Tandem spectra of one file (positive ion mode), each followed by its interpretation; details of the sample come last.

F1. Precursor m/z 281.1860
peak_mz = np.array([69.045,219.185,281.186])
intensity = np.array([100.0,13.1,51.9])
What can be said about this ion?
Likely formula C15H24N2O3 ([M+H]+, ion C15H25N2O3+). Confidence 0.79. Observed at 238 s.
Peak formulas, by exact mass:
  69.045: C3H5N2+
  219.185: C14H23N2+
  281.186: precursor

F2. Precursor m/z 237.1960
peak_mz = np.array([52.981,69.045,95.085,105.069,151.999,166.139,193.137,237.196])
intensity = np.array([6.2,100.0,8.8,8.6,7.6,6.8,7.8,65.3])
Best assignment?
Likely formula C14H24N2O ([M+H]+, ion C14H25N2O+). Confidence 0.87. Observed at 239 s.
Peak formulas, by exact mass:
  69.045: C3H5N2+
  95.085: C7H11+
  105.069: C8H9+
  237.196: precursor

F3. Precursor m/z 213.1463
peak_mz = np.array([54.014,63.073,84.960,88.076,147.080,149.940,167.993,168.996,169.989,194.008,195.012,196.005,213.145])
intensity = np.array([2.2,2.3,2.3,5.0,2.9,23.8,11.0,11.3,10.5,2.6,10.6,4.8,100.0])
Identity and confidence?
Reads as inorganic or metal-containing ion. A better scan would help confirm this. Confidence 0.78. Observed at 242 s.

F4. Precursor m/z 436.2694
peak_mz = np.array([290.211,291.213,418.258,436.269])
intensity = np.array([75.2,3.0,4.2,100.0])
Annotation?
The ion is C24H38NO6+. A better scan would help confirm this. Confidence 0.96. Observed at 242 s.
Peak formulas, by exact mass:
  290.211: C18H28NO2+
  418.258: C24H36NO5+
  436.269: precursor

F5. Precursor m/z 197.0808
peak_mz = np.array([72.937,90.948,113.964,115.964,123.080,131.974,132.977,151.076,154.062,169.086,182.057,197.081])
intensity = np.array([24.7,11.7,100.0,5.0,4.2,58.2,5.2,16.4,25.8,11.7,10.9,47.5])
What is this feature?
Likely formula C10H12O4 ([M+H]+, ion C10H13O4+). Much of the strong signal is not assigned to this ion. Observed at 243 s.

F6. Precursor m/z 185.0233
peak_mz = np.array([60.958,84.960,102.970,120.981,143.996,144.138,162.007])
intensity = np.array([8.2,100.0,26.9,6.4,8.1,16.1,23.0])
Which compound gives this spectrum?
Probably not a sample metabolite as such: calcium adduct ion, CaC5H9N2O3+. Confidence 0.93. Observed at 243 s.

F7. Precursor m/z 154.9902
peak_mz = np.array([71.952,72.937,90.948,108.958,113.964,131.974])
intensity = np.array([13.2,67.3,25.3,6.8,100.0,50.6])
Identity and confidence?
Reads as inorganic or metal-containing ion. Confidence 0.80. Observed at 243 s.

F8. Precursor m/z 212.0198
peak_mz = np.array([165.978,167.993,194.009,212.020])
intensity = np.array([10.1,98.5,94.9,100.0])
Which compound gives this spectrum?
[M+H]+ of C9H9NOS2, probably 2-(1,3-benzothiazol-2-ylsulfanyl)ethanol, OCCSc1nc2ccccc2s1. Class: Benzothiazoles. Confidence 0.79. Observed at 244 s.
Peak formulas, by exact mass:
  165.978: C7H4NS2+
  167.993: C7H6NS2+
  194.009: C9H8NS2+
  212.020: precursor
Possible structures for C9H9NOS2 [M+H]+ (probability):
  2-(1,3-benzothiazol-2-ylsulfanyl)ethanol, OCCSc1nc2ccccc2s1 (0.79)
  other (0.21)

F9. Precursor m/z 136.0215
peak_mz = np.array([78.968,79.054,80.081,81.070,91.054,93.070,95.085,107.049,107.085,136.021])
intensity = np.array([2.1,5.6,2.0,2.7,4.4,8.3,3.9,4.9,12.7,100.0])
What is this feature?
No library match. No formula scored well. Observed at 244 s.

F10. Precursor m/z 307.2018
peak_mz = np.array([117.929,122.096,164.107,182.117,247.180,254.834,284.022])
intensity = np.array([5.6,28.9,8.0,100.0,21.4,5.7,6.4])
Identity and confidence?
Likely formula C17H26N2O3 ([M+H]+, ion C17H27N2O3+). Confidence 0.79. Observed at 246 s.
Peak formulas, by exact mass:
  122.096: C8H12N+
  164.107: C10H14NO+
  182.117: C10H16NO2+
  247.180: C15H23N2O+

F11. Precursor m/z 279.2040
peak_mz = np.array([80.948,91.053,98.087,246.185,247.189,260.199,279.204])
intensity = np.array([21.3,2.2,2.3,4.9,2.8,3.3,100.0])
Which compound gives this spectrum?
Best ion formula, uncertain: C14H28N2NaO2+. Another ion of the same compound would help confirm this. Observed at 247 s.

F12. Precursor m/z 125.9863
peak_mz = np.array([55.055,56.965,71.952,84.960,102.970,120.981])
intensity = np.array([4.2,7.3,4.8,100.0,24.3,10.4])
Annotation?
Probably not a sample metabolite as such: calcium adduct ion, CaC3H4NO2+. Confidence 0.65. Observed at 247 s.

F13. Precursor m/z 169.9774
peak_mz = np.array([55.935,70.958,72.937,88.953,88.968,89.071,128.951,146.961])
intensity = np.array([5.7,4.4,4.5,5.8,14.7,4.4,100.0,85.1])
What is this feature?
Reads as inorganic or metal-containing ion. Confidence 0.80. Observed at 247 s.

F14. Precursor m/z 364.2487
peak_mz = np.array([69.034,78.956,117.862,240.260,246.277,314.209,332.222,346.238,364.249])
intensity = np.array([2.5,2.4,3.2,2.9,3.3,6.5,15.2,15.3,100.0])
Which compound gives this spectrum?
The ion is C21H34NO4+. A better scan would help confirm this. Confidence 0.96. Observed at 247 s.
Peak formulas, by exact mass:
  69.034: C4H5O+
  332.222: C20H30NO3+
  346.238: C21H32NO3+
  364.249: precursor
Possible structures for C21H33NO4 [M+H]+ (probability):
  Cardiopetalidine, CCN1CC2(C)CCC(O)C34C5CC6CCC(O)(C5C6O)C(O)(CC23)C14 (0.11)
  COc1cc2c(cc1OCCCO)CCN1CC(CC(C)C)C(O)CC21 (0.05)
  CCN1CC2(C)CCC(O)C34C1C(CC23)C1(O)CC2(OC)CC4C21CO (0.05)
  CCN1CC2(C)CCC(O)C34C5CC6C(O)CC(O)(C(CC23)C14)C5C6O (0.04)
  other (0.75)

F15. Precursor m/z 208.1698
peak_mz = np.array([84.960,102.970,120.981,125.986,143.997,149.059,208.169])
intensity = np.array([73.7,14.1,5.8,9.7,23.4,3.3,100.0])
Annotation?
Best ion formula, uncertain: C13H22NO+. A better scan would help confirm this. Much of the strong signal is not assigned to this ion. Observed at 249 s.

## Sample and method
Sample origin: Homo sapiens
Mass spectrometer: Q Exactive
Material: blood plasma
Sampling clock time: 8:05
Extract: methanol-water (4:1)
Clinical group: healthy baseline
Method: C18 positive mode Q Exactive
Time: Visit1
Study: ONR Primary - Human-Plasma
Repository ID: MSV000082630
